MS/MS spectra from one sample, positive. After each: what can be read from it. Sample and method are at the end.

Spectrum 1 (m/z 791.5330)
{"ms2": [[120.9622,76],[124.9977,115,"C4HN2O3+"],[164.0088,100],[173.1322,71,"C13H17+"],[184.0718,999],[185.0774,90],[312.7257,63],[397.1489,74],[629.5558,76],[649.5186,138],[653.5494,86],[654.5483,82],[747.4852,105,"C42H70NO8P+•"],[791.5399,126,"C44H76N2O8P+ (precursor)"]]}
Result: A weak lead: PC 36:8, C44H72NO8P, [M+NH4]+. RT = 8.5 min

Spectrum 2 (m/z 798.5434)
{"ms2": [[162.9583,118],[184.0731,999],[185.0752,103],[264.2684,187,"C18H34N+"],[265.2652,65],[356.3564,72],[599.5100,60],[602.5939,95],[603.5914,66],[620.5955,98],[653.5483,123,"C43H73O4+"],[654.5522,100],[739.4633,110],[798.5362,122,"C47H77NO7P+ (precursor)"]]}
Result: Best ion formula, uncertain: C47H77NO7P+. RT = 9.9 min

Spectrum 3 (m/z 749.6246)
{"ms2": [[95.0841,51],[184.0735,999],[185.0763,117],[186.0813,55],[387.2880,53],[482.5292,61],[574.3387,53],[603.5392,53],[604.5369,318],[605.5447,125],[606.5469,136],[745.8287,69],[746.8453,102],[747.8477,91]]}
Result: A weak lead: PC O-34:0, C42H86NO7P, [M+H]+. The selected precursor is its M+1 isotope peak. RT = 10.5 min

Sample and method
Organism listed for the study: Pseudomonas aeruginosa group
Instrument: maXis
Setting: pH 5
Material: sputum culture in artificial CF medium
Data set: WinCF pH Experiments
Tags: cystic fibrosis
